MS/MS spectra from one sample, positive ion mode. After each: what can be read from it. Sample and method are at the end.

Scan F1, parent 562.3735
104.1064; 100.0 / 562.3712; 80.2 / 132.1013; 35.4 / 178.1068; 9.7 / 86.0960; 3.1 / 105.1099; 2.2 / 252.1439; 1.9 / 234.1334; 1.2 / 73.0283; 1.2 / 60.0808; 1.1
Tentatively LDGCC 22:6, CCC=CCC=CCC=CCC=CCC=CCC=CCCC(=O)OCC(O)COC(OCC[N+](C)(C)C)C(=O)[O-] or a related isomer (C32H51NO7, [M+H]+). (p = 0.66). tR 539 s.
Possible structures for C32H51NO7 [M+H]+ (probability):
- LDGCC 22:6, CCC=CCC=CCC=CCC=CCC=CCC=CCCC(=O)OCC(O)COC(OCC[N+](C)(C)C)C(=O)[O-] 66%
- CCC=CCC=CCC=CCC=CCC=CCC=CCCC(=O)OC(CO)COC(OCC[N+](C)(C)C)C(=O)[O-] (in silico) 3%
- something else 31%
Peak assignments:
- 104.1064 C5H14NO+
- 132.1013 C6H14NO2+
- 178.1068 C7H16NO4+
- 562.3712 C32H52NO7+ (precursor)

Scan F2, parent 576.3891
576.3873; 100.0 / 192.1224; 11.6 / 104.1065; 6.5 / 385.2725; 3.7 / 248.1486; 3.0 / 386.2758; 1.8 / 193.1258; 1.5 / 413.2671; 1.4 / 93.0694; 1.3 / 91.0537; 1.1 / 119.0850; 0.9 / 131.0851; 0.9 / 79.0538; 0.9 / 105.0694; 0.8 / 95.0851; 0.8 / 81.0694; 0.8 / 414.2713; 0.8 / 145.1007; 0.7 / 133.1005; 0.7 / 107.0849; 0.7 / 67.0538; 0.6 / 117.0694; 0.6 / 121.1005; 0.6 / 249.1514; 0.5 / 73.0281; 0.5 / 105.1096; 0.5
Best ion formula, uncertain: C33H54NO7+. (p = 0.82). tR 547 s.
Peak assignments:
- 67.0538 C5H7+
- 73.0281 C3H5O2+
- 79.0538 C6H7+
- 81.0694 C6H9+
- 91.0537 C7H7+
- 93.0694 C7H9+
- 95.0851 C7H11+
- 104.1065 C5H14NO+
- 105.0694 C8H9+
- 107.0849 C8H11+
- 117.0694 C9H9+
- 119.0850 C9H11+
- 121.1005 C9H13+
- 131.0851 C10H11+
- 133.1005 C10H13+
- 145.1007 C11H13+
- 192.1224 C8H18NO4+
- 248.1486 C11H22NO5+
- 385.2725 C25H37O3+
- 413.2671 C26H37O4+
- 576.3873 C33H54NO7+ (precursor)

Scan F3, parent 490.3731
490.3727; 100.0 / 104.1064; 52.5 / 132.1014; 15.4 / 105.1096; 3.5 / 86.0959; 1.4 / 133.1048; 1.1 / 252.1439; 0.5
[M+H]+ of C26H51NO7; probably LDGCC 16:0, CCCCCCCCCCCCCCCC(=O)OCC(O)COC(OCC[N+](C)(C)C)C(=O)[O-] or a near isomer. (p = 0.84). tR 556 s.
Possible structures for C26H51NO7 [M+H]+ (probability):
- LDGCC 16:0, CCCCCCCCCCCCCCCC(=O)OCC(O)COC(OCC[N+](C)(C)C)C(=O)[O-] 84%
- something else 16%
Peak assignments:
- 104.1064 C5H14NO+
- 132.1014 C6H14NO2+
- 490.3727 C26H52NO7+ (precursor)

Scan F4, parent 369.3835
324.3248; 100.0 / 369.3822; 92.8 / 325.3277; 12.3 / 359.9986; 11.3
Likely formula C23H48N2O ([M+H]+, ion C23H49N2O+). (p = 0.80). tR 571 s.
Possible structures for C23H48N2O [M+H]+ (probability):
- Stearamidopropyl dimethylamine, CCCCCCCCCCCCCCCCCC(=O)NCCCN(C)C 41%
- N-[3-(dimethylamino)propyl]-16-methylheptadecanamide, CC(C)CCCCCCCCCCCCCCC(=O)NCCCN(C)C 27%
- N-[1-(dimethylamino)propan-2-yl]octadecanamide, CCCCCCCCCCCCCCCCCC(=O)NC(C)CN(C)C 5%
- something else 27%
Peak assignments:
- 324.3248 C21H42NO+ (C2H7N lost)
- 369.3822 C23H49N2O+ (precursor)

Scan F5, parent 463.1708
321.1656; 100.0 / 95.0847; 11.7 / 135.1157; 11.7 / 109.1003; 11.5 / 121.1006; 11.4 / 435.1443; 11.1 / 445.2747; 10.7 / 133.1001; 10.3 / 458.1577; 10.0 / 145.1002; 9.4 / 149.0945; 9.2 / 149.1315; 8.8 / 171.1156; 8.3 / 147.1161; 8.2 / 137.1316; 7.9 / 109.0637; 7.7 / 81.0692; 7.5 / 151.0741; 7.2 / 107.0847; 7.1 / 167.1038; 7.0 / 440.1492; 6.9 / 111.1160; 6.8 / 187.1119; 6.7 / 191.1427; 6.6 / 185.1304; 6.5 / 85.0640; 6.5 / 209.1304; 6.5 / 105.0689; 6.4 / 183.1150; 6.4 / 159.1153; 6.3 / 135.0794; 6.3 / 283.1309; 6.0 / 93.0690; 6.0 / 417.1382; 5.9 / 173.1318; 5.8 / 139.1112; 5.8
Low-mass fragments fit 173.1318 C13H17+, 171.1156 C13H15+, 149.1315 C11H17+, 147.1161 C11H15+, 145.1002 C11H13+, 139.1112 C9H15O+, 137.1316 C10H17+, 135.1157 C10H15+, 135.0794 C9H11O+, 133.1001 C10H13+, 121.1006 C9H13+, 111.1160 C8H15+, 109.1003 C8H13+, 107.0847 C8H11+, 105.0689 C8H9+, 95.0847 C7H11+, 93.0690 C7H9+, 85.0640 C5H9O+, 81.0692 C6H9+. tR 577 s.

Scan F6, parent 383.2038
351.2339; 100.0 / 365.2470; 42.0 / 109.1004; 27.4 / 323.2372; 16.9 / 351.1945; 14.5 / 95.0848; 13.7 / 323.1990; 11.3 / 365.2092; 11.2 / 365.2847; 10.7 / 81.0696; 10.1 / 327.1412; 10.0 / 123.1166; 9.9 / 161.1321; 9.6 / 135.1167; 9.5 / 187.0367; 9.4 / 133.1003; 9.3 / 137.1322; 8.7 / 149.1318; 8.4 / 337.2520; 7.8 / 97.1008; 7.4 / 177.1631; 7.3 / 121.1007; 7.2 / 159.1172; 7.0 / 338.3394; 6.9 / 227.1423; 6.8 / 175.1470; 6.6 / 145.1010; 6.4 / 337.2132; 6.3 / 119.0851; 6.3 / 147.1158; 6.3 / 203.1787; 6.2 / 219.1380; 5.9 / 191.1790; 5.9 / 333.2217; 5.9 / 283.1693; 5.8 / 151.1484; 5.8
Best ion formula, uncertain: C18H32NaO7+. This scan alone may not settle the call. tR 584 s.

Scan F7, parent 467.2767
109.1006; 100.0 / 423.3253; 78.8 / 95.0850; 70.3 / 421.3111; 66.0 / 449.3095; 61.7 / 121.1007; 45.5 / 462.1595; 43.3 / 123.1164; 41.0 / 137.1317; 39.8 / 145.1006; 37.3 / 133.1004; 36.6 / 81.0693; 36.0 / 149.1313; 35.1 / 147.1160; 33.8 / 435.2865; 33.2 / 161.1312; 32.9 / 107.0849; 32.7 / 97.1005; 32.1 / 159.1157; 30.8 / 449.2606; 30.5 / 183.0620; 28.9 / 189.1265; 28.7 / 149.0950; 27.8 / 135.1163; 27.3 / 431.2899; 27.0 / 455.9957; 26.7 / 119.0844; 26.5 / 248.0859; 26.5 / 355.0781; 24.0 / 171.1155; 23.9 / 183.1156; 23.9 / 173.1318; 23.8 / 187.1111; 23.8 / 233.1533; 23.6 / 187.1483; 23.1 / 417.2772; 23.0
Low-mass fragments fit 173.1318 C13H17+, 171.1155 C13H15+, 159.1157 C12H15+, 149.1313 C11H17+, 149.0950 C10H13O+, 147.1160 C11H15+, 145.1006 C11H13+, 137.1317 C10H17+, 135.1163 C10H15+, 133.1004 C10H13+, 123.1164 C9H15+, 121.1007 C9H13+, 109.1006 C8H13+, 107.0849 C8H11+, 97.1005 C7H13+, 95.0850 C7H11+, 81.0693 C6H9+. tR 600 s.

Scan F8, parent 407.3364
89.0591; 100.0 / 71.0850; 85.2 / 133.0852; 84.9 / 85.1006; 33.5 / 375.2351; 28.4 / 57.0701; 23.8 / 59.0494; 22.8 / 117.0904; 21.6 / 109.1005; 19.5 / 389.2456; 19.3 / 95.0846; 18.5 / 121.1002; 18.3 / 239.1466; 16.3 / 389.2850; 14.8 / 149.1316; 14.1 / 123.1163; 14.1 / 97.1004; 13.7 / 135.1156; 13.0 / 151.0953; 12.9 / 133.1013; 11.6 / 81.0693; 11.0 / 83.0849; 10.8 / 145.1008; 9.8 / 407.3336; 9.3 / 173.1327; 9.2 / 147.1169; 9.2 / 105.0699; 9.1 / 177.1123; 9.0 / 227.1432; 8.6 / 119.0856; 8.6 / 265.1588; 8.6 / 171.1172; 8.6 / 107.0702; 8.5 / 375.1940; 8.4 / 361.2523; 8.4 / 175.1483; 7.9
Tentatively Laureth-5, CCCCCCCCCCCCOCCOCCOCCOCCOCCO or a related isomer (C22H46O6, [M+H]+). (p = 0.52). tR 606 s.
Possible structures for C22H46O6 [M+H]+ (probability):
- Laureth-5, CCCCCCCCCCCCOCCOCCOCCOCCOCCO 36%
- CCCCCCCCC(C)CCOCCOCCOCCOCCOCCO 6%
- something else 58%
Peak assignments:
- 57.0701 C4H9+
- 59.0494 C3H7O+
- 71.0850 C5H11+
- 81.0693 C6H9+
- 83.0849 C6H11+
- 85.1006 C6H13+
- 95.0846 C7H11+
- 97.1004 C7H13+
- 105.0699 C8H9+
- 107.0702 C4H11O3+
- 109.1005 C8H13+
- 117.0904 C6H13O2+
- 119.0856 C9H11+
- 121.1002 C9H13+
- 123.1163 C9H15+
- 133.1013 C10H13+
- 135.1156 C10H15+
- 145.1008 C11H13+
- 147.1169 C11H15+
- 149.1316 C11H17+
- 151.0953 C6H15O4+
- 175.1483 C13H19+
- 407.3336 C22H47O6+ (precursor)

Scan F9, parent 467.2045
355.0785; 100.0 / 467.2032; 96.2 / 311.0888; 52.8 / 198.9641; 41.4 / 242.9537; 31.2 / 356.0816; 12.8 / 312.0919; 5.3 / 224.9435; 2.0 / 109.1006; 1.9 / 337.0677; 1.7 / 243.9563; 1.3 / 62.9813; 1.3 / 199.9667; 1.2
Formula candidates: C19H35N2O9S+, score 0.22. tR 611 s.

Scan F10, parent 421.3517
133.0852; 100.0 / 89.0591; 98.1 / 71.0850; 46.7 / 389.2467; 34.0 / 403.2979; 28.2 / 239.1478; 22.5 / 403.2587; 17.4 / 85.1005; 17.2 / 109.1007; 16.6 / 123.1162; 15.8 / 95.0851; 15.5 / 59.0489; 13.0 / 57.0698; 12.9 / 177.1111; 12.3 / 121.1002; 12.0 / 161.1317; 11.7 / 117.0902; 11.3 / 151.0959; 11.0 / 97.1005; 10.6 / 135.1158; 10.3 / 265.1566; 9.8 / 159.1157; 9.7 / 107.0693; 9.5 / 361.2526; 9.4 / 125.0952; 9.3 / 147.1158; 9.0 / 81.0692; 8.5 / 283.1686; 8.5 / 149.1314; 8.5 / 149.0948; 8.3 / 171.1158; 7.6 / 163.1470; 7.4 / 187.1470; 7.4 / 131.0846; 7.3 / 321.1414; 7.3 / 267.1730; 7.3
Likely formula C23H48O6 ([M+H]+, ion C23H49O6+). Likely class: Organooxygen compounds. (p = 0.90). tR 624 s.
Possible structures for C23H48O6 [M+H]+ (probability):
- 2-[2-[2-[2-(2-tridecoxyethoxy)ethoxy]ethoxy]ethoxy]ethanol, CCCCCCCCCCCCCOCCOCCOCCOCCOCCO 30%
- something else 70%
Peak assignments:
- 57.0698 C4H9+
- 59.0489 C3H7O+
- 71.0850 C5H11+
- 81.0692 C6H9+
- 85.1005 C6H13+
- 95.0851 C7H11+
- 97.1005 C7H13+
- 107.0693 C4H11O3+
- 109.1007 C8H13+
- 117.0902 C6H13O2+
- 121.1002 C9H13+
- 123.1162 C9H15+
- 125.0952 C8H13O+
- 131.0846 C10H11+
- 135.1158 C10H15+
- 147.1158 C11H15+
- 149.0948 C10H13O+
- 149.1314 C11H17+
- 151.0959 C6H15O4+
- 159.1157 C12H15+
- 161.1317 C12H17+
- 163.1470 C12H19+
- 171.1158 C13H15+
- 187.1470 C14H19+
- 239.1478 C10H23O6+

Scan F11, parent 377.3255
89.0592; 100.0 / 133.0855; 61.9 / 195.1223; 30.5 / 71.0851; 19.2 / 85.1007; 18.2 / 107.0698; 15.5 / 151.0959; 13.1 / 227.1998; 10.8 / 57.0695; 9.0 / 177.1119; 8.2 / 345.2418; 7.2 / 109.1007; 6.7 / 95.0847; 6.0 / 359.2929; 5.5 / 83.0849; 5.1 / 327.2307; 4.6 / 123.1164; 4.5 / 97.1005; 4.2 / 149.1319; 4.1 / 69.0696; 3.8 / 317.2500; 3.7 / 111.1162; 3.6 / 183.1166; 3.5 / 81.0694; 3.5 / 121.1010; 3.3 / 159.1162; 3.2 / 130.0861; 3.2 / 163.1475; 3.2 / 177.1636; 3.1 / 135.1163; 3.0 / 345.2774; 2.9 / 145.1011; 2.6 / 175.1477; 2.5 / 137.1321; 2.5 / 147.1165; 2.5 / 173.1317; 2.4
Tentatively 2-[2-[2-(2-tridecoxyethoxy)ethoxy]ethoxy]ethanol, CCCCCCCCCCCCCOCCOCCOCCOCCO or a related isomer (C21H44O5, [M+H]+). Likely class: Organooxygen compounds. (p = 0.56). tR 627 s.
Possible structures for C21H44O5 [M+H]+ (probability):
- 2-[2-[2-(2-tridecoxyethoxy)ethoxy]ethoxy]ethanol, CCCCCCCCCCCCCOCCOCCOCCOCCO 56%
- something else 44%
Peak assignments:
- 57.0695 C4H9+
- 71.0851 C5H11+
- 83.0849 C6H11+
- 85.1007 C6H13+
- 95.0847 C7H11+
- 97.1005 C7H13+
- 107.0698 C4H11O3+
- 109.1007 C8H13+
- 123.1164 C9H15+
- 149.1319 C11H17+
- 151.0959 C6H15O4+
- 195.1223 C8H19O5+

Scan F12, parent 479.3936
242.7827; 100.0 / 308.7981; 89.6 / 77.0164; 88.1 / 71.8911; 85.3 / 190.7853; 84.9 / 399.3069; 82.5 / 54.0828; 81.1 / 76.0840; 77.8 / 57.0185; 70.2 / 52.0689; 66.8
Composition C26H55O7+; not identified further. This scan alone may not settle the call. tR 634 s.

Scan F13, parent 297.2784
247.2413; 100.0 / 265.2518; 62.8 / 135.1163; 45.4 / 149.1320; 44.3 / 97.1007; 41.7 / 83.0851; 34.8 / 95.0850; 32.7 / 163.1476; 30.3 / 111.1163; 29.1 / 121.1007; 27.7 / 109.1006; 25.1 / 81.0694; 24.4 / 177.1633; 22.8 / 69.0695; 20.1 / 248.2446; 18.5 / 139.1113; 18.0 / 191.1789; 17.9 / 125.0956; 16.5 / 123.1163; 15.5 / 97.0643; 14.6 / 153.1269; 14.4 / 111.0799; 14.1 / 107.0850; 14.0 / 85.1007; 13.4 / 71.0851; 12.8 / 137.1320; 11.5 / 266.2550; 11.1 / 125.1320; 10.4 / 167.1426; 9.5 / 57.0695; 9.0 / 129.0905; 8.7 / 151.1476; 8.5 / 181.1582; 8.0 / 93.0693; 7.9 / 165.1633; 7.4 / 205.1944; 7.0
Likely formula C19H36O2 ([M+H]+, ion C19H37O2+). Likely class: Fatty Acyls. (p = 0.96). tR 637 s.
Peak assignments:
- 57.0695 C4H9+
- 69.0695 C5H9+
- 71.0851 C5H11+
- 81.0694 C6H9+
- 83.0851 C6H11+
- 85.1007 C6H13+
- 93.0693 C7H9+
- 95.0850 C7H11+
- 97.0643 C6H9O+
- 97.1007 C7H13+
- 107.0850 C8H11+
- 109.1006 C8H13+
- 111.0799 C7H11O+
- 111.1163 C8H15+
- 121.1007 C9H13+
- 123.1163 C9H15+
- 125.0956 C8H13O+
- 125.1320 C9H17+
- 129.0905 C7H13O2+
- 135.1163 C10H15+
- 137.1320 C10H17+
- 139.1113 C9H15O+
- 149.1320 C11H17+
- 151.1476 C11H19+
- 153.1269 C10H17O+
- 163.1476 C12H19+
- 165.1633 C12H21+
- 167.1426 C11H19O+
- 181.1582 C12H21O+
- 247.2413 C18H31+ (CH6O2 lost)
- 265.2518 C18H33O+ (CH4O lost)

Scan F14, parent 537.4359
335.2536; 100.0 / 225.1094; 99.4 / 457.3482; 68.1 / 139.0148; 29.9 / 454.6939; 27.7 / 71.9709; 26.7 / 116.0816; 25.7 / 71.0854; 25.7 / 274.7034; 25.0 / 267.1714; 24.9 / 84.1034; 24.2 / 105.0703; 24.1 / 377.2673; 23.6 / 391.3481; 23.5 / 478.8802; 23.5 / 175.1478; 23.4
Best ion formula, uncertain: C29H61O8+. This scan alone may not settle the call. tR 645 s.

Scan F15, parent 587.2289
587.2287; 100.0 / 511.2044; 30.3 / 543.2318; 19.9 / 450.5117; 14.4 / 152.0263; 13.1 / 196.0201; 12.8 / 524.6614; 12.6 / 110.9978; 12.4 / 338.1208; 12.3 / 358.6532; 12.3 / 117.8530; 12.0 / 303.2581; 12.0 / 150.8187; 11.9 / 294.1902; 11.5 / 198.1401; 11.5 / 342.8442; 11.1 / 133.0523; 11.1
Best ion formula, uncertain: C35H31N4O5+. This scan alone may not settle the call. tR 648 s.

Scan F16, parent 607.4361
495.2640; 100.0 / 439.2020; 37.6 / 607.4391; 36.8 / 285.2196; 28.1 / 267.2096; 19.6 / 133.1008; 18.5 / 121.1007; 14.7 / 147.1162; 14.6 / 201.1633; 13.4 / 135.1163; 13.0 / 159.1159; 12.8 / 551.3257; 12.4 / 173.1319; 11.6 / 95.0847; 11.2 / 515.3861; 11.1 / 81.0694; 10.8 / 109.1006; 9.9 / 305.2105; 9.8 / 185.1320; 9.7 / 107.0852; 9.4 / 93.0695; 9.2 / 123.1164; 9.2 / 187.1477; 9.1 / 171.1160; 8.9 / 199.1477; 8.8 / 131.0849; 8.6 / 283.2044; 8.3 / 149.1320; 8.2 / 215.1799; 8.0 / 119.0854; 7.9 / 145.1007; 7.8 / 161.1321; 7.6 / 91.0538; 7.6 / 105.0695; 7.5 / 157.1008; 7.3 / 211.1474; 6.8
Composition C39H59O5+; not identified further. This scan alone may not settle the call. (p = 0.94). tR 658 s.
Peak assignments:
- 81.0694 C6H9+
- 91.0538 C7H7+
- 93.0695 C7H9+
- 95.0847 C7H11+
- 105.0695 C8H9+
- 107.0852 C8H11+
- 109.1006 C8H13+
- 119.0854 C9H11+
- 121.1007 C9H13+
- 123.1164 C9H15+
- 131.0849 C10H11+
- 133.1008 C10H13+
- 135.1163 C10H15+
- 145.1007 C11H13+
- 147.1162 C11H15+
- 149.1320 C11H17+
- 157.1008 C12H13+
- 159.1159 C12H15+
- 161.1321 C12H17+
- 171.1160 C13H15+
- 173.1319 C13H17+
- 185.1320 C14H17+
- 187.1477 C14H19+
- 199.1477 C15H19+
- 201.1633 C15H21+
- 211.1474 C16H19+
- 267.2096 C20H27+
- 283.2044 C20H27O+
- 285.2196 C20H29O+
- 305.2105 C19H29O3+
- 515.3861 C36H51O2+ (C3H8O3 lost)
- 607.4391 C39H59O5+ (precursor)

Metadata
Source given for the study: environmental samples
MS platform: LTQ Orbitrap Elite
Material: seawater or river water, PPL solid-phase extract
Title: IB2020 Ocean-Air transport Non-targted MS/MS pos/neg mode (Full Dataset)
Tags: Non-targted MS/MS, DOM, Aerosols, Anthropogenic pollution
